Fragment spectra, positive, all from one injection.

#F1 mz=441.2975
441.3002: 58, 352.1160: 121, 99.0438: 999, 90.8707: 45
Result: Best ion formula, uncertain: C26H42NaO4+. Another ion of the same compound would help confirm this. Retention time: 9 s.

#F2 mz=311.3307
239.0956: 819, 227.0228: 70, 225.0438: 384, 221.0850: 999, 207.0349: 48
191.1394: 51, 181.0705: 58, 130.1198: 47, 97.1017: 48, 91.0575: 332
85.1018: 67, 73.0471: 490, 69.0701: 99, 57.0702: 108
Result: Reads as siloxane background ion. Retention time: 9 s.

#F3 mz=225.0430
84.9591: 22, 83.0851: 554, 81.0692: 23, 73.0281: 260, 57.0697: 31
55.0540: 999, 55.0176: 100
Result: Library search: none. Ranked ion formulas (unconfirmed): C7H13O6S+, score 0.85. The first would be C7H12O6S as [M+H]+. Under C7H13O6S+: fragments: 83.0851 C6H11+, 73.0281 C3H5O2+, 55.0540 C4H7+, 55.0176 C3H3O+. Retention time: 12 s.

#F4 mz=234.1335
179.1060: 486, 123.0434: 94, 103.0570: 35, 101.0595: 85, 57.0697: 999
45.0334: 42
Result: Best ion formula, uncertain: C10H20NO5+. A better scan would help confirm this. Retention time: 14 s.

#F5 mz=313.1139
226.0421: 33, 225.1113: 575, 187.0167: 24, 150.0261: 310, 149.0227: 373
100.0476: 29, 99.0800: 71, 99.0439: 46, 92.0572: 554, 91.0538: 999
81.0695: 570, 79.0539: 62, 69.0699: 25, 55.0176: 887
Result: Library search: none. Formula: undetermined. By mass alone: 91.0538 C7H7+, 81.0695 C6H9+, 55.0176 C3H3O+. Retention time: 14 s.

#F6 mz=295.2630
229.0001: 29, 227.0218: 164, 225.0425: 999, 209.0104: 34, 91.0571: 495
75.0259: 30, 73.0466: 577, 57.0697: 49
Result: Reads as siloxane background ion. Retention time: 14 s.

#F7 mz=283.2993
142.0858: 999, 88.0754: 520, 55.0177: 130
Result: Best ion formula, uncertain: C19H39O+. Another ion of the same compound would help confirm this. Much of the strong signal is not assigned to this ion. Retention time: 17 s.

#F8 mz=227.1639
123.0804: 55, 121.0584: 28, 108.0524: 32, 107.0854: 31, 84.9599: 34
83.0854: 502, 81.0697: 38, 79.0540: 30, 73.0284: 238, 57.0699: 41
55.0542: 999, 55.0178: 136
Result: Fragments: 123.0804 C8H11O+, 83.0854 C6H11+, 73.0284 C3H5O2+, 57.0699 C4H9+, 55.0542 C4H7+, 55.0178 C3H3O+. Ion C13H23O3+, likely [M+H]+ of C13H22O3; structure open. Retention time: 19 s.

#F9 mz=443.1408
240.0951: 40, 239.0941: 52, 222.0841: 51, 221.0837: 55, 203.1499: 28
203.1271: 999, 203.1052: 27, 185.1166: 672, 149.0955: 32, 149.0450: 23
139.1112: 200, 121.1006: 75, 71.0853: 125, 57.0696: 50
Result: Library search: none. Ranked ion formulas (unconfirmed): C17H23N4O10+, score 0.66. The first would be C17H22N4O10 as [M+H]+. By mass alone: 139.1112 C9H15O+, 121.1006 C9H13+, 71.0853 C5H11+. Retention time: 20 s.

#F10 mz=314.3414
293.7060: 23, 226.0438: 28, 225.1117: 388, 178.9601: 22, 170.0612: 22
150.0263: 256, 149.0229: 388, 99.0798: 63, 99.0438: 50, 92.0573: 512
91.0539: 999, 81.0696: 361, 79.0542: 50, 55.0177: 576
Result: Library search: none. Formula: undetermined. By mass alone: 91.0539 C7H7+, 81.0696 C6H9+, 55.0177 C3H3O+. Retention time: 20 s.

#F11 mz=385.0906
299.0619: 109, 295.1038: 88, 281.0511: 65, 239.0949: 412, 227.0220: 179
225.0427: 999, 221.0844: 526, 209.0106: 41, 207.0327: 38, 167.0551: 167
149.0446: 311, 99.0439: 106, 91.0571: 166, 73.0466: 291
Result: Reads as siloxane background ion. Retention time: 23 s.

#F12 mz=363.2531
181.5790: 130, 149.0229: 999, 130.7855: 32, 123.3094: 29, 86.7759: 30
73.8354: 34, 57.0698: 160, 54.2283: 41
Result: Main product ions: 149.0229 C8H5O3+, 57.0698 C4H9+. The ion is C22H35O4+. Likely class: Benzene and substituted derivatives. Retention time: 24 s.
Structure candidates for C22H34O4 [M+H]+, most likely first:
  Diisoheptyl phthalate, CC(C)CCCCOC(=O)c1ccccc1C(=O)OCCCCC(C)C: 0.12
  Diheptyl phthalate, CCCCCCCOC(=O)c1ccccc1C(=O)OCCCCCCC: 0.11
  other: 0.77

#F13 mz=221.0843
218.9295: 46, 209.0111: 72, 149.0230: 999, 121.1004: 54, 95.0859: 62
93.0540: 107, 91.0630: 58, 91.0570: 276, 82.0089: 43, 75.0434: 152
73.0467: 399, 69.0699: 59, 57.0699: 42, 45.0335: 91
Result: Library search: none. Formula: undetermined. By mass alone: 93.0540 C3H9O3+, 75.0434 C3H7O2+, 45.0335 C2H5O+. Retention time: 28 s.

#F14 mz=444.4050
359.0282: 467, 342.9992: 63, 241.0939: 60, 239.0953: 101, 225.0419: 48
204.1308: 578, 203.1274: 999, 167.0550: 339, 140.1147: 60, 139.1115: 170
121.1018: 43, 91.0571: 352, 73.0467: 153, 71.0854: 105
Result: Assigned ions: 203.1274 C10H19O4+, 139.1115 C9H15O+, 121.1018 C9H13+, 71.0854 C5H11+. [M+NH4]+ of C26H50O4; a weak lead is bis (2ethylhexyl) sebacate, CCCCC(CC)COC(=O)CCCCCCCCC(=O)OCC(CC)CCCC or something close to it. Much of the strong signal is not assigned to this ion. Retention time: 29 s.

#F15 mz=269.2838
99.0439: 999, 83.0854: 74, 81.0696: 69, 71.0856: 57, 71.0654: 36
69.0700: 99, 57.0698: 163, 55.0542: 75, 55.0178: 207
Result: Assigned ions: 83.0854 C6H11+, 69.0700 C5H9+, 57.0698 C4H9+, 55.0542 C4H7+. Best ion formula, uncertain: C18H37O+. Much of the strong signal is not assigned to this ion. Retention time: 29 s.

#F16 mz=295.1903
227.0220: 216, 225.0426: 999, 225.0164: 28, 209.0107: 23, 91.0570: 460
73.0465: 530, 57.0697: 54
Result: Reads as siloxane background ion. Retention time: 31 s.

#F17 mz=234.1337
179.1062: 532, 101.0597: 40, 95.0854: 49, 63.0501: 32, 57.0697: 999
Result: Best ion formula, uncertain: C10H20NO5+. A better scan would help confirm this. Retention time: 35 s.

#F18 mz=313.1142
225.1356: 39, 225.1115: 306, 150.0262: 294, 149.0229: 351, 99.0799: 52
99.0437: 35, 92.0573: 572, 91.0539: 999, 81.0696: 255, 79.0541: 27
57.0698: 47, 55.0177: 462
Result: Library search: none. Ranked ion formulas (unconfirmed): C12H17N4O6+, score 0.76. The first would be C12H16N4O6 as [M+H]+. Under C12H17N4O6+: peaks explained: 149.0229 C8H5O3+, 99.0799 C6H11O+, 91.0539 C7H7+, 81.0696 C6H9+, 57.0698 C4H9+, 55.0177 C3H3O+. Retention time: 35 s.

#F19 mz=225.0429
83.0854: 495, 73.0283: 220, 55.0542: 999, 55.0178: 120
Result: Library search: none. Ranked ion formulas (unconfirmed): C7H13O6S+, score 0.90. The first would be C7H12O6S as [M+H]+. Under C7H13O6S+: main product ions: 83.0854 C6H11+, 73.0283 C3H5O2+, 55.0542 C4H7+, 55.0178 C3H3O+. Retention time: 39 s.

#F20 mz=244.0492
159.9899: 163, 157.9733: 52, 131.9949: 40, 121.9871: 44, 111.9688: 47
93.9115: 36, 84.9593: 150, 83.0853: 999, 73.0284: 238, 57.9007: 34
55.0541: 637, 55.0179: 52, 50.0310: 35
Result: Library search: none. Formula: undetermined. By mass alone: 83.0853 C6H11+, 73.0284 C3H5O2+, 55.0541 C4H7+. Retention time: 39 s.

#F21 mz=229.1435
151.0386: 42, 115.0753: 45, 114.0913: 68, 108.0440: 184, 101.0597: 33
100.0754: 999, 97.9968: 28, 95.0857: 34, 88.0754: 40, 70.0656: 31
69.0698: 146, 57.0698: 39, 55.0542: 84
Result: Best ion formula, uncertain: C12H21O4+. Another ion of the same compound would help confirm this. Much of the strong signal is not assigned to this ion. Retention time: 40 s.

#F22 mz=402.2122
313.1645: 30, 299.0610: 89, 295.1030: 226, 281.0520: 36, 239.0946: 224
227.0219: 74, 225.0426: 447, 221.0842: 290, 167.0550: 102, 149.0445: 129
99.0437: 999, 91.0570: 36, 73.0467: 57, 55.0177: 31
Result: Reads as siloxane background ion. Retention time: 41 s.

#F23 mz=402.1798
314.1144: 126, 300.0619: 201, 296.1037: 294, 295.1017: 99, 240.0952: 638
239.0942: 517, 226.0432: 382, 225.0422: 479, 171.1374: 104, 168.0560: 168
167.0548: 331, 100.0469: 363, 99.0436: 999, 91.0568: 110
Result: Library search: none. Formula: undetermined. By mass alone: 171.1374 C10H19O2+, 99.0436 C5H7O2+. Retention time: 44 s.

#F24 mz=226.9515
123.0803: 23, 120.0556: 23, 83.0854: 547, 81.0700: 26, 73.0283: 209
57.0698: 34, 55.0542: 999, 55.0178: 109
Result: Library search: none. Formula: undetermined. Retention time: 46 s.

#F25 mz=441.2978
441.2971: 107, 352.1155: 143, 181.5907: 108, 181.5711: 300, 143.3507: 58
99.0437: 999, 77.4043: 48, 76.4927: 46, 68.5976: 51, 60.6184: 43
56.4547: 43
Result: Likely Maxacalcitol, C=C1C(=CC=C2CCCC3(C)C2CCC3C(C)OCCC(C)(C)O)CC(O)CC1O (C26H42O4, [M+Na]+). Likely class: Steroids and steroid derivatives. A better scan would help confirm this. Retention time: 50 s.
Structure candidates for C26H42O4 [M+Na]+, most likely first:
  Maxacalcitol, C=C1C(=CC=C2CCCC3(C)C2CCC3C(C)OCCC(C)(C)O)CC(O)CC1O: 0.86
  other: 0.14

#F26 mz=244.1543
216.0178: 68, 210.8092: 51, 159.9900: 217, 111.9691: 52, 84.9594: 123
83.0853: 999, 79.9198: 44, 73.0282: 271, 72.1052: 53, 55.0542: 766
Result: Peaks explained: 83.0853 C6H11+, 55.0542 C4H7+. [M+NH4]+ of C12H18O4; a weak lead is 1,6-Bis(acryloyloxy)hexane, C=CC(=O)OCCCCCCOC(=O)C=C or something close to it. Retention time: 53 s.
Structure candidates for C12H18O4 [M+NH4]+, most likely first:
  1,6-Bis(acryloyloxy)hexane, C=CC(=O)OCCCCCCOC(=O)C=C: 0.34
  (3-methyl-5-prop-2-enoyloxypentyl) prop-2-enoate, C=CC(=O)OCCC(C)CCOC(=O)C=C: 0.04
  5-prop-2-enoyloxyhexyl prop-2-enoate, C=CC(=O)OCCCCC(C)OC(=O)C=C: 0.04
  other: 0.58

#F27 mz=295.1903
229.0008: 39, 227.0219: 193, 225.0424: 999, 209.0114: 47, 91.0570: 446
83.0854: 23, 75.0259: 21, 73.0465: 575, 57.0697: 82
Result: Reads as siloxane background ion. Retention time: 54 s.

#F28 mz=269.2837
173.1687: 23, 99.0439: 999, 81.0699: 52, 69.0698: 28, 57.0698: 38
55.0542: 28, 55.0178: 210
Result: Best ion formula, uncertain: C18H37O+. Much of the strong signal is not assigned to this ion. Retention time: 56 s.

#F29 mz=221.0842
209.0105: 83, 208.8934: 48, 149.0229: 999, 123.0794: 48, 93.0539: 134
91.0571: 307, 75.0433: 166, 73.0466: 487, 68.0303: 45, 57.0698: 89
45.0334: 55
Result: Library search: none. Formula: undetermined. By mass alone: 93.0539 C3H9O3+, 75.0433 C3H7O2+, 57.0698 C4H9+. Retention time: 64 s.

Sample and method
Source: Homo sapiens
Instrument: Orbitrap Eclipse
Sample: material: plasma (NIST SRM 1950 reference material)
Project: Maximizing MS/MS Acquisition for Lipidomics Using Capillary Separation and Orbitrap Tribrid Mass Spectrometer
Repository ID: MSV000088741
